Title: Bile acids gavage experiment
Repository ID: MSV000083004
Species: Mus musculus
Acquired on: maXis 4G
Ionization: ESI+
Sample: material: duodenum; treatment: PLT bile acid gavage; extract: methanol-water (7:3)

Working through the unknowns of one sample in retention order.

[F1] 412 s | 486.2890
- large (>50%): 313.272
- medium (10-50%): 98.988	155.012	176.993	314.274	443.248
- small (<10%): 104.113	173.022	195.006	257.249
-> A weak lead: LPE O-18:2, C23H46NO6P, [M+Na]+. (p = 0.55).
Assigned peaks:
  176.993 C3H7NaO5P+
  257.249 C16H33O2+
  313.272 C19H37O3+

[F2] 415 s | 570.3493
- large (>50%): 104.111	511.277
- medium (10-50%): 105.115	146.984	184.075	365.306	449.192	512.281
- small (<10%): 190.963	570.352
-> A weak lead: LPC 20:2, C28H54NO7P, [M+Na]+. (p = 0.51).
Assigned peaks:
  146.984 C4H4O4P+
  184.075 C12H10NO+
  511.277 C25H45NaO7P+ (C3H9N lost)
  570.352 C28H54NNaO7P+ precursor

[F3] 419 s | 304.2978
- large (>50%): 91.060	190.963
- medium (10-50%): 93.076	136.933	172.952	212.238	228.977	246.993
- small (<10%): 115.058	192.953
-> Tentative composition C21H38N+. Much of the strong signal is not assigned to this ion.

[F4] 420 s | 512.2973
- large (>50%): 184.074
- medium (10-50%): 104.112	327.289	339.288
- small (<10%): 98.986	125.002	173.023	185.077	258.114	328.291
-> C23H47NO9P+; most likely C23H46NO9P as [M+H]+. No structure assigned. Likely class: Glycerophospholipids. (p = 0.71).
Assigned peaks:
  184.074 C5H15NO4P+
  258.114 C15H16NO3+
  327.289 C20H39O3+
  339.288 C21H39O3+

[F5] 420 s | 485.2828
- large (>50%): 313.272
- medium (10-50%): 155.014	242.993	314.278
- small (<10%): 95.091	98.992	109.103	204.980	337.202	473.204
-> Likely the lipid LPG 16:0 (C22H45O9P, [M+H]+). (p = 0.76).
Assigned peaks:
  313.272 C19H37O3+
  337.202 C19H29O5+

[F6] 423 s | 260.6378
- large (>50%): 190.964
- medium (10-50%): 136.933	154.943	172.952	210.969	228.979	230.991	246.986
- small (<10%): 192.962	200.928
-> Reads as inorganic or metal-containing ion. (p = 0.80)

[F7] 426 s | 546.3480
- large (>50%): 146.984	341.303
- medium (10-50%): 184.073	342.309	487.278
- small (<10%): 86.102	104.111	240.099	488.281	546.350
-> Likely the lipid LPC 18:0 (C26H54NO7P, [M+Na]+). This scan alone may not settle the call. (p = 0.73).
Assigned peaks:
  146.984 C4H4O4P+
  487.278 C23H45NaO7P+ (C3H9N lost)
  546.350 C26H54NNaO7P+ precursor

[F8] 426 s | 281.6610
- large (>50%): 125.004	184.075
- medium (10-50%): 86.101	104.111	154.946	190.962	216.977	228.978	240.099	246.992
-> Reads as inorganic or metal-containing ion. This scan alone may not settle the call. (p = 0.78)

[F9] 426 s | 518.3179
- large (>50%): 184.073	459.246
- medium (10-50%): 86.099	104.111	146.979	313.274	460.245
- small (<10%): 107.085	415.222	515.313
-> Likely the lipid LPC 16:0 (C24H50NO7P, [M+Na]+). (p = 0.86).
Assigned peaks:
  107.085 C8H11+
  313.274 C19H37O3+
  415.222 C19H37NaO6P+
  459.246 C21H41NaO7P+ (C3H9N lost)
  460.245 C20H40NNaO7P+ (C4H10 lost)

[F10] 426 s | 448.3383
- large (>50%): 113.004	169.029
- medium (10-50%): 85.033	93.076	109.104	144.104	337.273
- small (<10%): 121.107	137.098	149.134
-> Ion formula C27H46NO4+; adduct and structure open. This scan alone may not settle the call. Much of the strong signal is not assigned to this ion.

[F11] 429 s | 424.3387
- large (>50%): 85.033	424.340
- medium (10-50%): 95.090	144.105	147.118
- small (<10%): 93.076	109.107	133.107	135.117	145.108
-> Ion formula C25H46NO4+; adduct and structure open. Much of the strong signal is not assigned to this ion.

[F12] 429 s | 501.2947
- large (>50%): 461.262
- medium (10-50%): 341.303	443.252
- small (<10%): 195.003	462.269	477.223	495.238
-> Tentative composition C24H47NaO7P+. This ion alone may not settle the call. (p = 0.71).
Assigned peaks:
  341.303 C21H41O3+
  443.252 C21H41NaO6P+ (C3H6O lost)
  461.262 C21H43NaO7P+ (C3H4 lost)

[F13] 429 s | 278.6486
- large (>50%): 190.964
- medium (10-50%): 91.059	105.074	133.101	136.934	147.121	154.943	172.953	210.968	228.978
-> Reads as inorganic or metal-containing ion. This scan alone may not settle the call. (p = 0.78)

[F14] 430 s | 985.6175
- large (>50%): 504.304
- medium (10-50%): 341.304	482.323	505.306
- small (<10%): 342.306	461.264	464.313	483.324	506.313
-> Tentative composition C46H96N2NaO14P2+. (p = 0.78)

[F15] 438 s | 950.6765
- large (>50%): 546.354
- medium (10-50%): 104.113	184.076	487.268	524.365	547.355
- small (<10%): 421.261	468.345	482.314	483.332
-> Tentative composition C54H97NO10P+. (p = 0.73).
Assigned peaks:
  184.076 C12H10NO+
  421.261 C24H37O6+
  482.314 C26H44NO7+
  483.332 C27H47O7+
  546.354 C28H53NO7P+

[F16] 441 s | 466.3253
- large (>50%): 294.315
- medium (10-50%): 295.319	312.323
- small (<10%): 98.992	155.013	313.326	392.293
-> A weak lead: LPE O-18:1, C23H48NO6P, [M+H]+. This ion alone may not settle the call. (p = 0.59).
Assigned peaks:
  294.315 C20H40N+
  392.293 C20H43NO4P+ (C3H6O2 lost)

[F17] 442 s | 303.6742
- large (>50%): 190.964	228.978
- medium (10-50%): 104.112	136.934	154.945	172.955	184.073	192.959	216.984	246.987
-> Reads as inorganic or metal-containing ion. (p = 0.80)

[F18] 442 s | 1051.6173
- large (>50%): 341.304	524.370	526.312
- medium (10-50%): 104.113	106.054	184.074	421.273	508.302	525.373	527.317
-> Tentative composition C48H97N2O18P2+. Much of the strong signal is not assigned to this ion.

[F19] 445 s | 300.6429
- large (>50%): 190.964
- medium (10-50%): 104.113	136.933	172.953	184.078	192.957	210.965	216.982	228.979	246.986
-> Reads as inorganic or metal-containing ion. (p = 0.80)

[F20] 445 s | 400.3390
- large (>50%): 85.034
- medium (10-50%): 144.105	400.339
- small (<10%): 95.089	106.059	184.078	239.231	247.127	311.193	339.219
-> Tentative composition C23H46NO4+. Much of the strong signal is not assigned to this ion.

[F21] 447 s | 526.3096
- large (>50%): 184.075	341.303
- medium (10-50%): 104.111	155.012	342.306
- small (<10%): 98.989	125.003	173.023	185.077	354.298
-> A weak lead: LPS 18:0, C24H48NO9P, [M+H]+. (p = 0.58).
Assigned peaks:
  341.303 C21H41O3+

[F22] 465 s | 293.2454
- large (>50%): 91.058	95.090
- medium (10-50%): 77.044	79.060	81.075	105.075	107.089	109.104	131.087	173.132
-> C19H33O2+; most likely C19H32O2 as [M+H]+. No structure assigned. Much of the strong signal is not assigned to this ion.

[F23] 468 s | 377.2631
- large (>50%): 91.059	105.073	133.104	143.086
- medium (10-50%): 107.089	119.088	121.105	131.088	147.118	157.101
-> Ion formula C21H38NaO4+; adduct and structure open. This ion alone may not settle the call. Much of the strong signal is not assigned to this ion.

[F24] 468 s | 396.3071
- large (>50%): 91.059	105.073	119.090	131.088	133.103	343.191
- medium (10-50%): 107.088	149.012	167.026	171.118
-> A weak lead: MG 20:4, C23H38O4, [M+NH4]+. Much of the strong signal is not assigned to this ion.

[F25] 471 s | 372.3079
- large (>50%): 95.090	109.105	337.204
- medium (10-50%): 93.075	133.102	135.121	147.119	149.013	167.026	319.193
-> Ion formula C21H42NO4+; adduct and structure open. Much of the strong signal is not assigned to this ion.

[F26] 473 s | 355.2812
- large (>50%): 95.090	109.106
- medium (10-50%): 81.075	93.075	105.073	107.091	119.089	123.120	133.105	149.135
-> Ion formula C21H39O4+; adduct and structure open. This ion alone may not settle the call. Much of the strong signal is not assigned to this ion.

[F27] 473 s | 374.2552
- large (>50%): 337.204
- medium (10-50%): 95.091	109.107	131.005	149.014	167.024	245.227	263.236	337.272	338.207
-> Formula: undetermined. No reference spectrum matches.

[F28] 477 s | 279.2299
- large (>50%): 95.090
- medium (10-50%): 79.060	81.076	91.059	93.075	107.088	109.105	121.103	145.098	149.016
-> Ion formula C18H31O2+; adduct and structure open. Much of the strong signal is not assigned to this ion.

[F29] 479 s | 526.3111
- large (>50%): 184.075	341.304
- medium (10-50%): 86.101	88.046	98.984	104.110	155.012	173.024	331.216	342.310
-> A weak lead: LPS 18:0, C24H48NO9P, [M+H]+. (p = 0.54).
Assigned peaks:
  98.984 H4O4P+
  341.304 C21H41O3+

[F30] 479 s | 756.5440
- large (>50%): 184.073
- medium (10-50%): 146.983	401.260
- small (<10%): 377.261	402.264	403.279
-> Candidate ion formulas, none certain: C40H80NNaO8P+ (score 0.42, explains 100%). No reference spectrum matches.
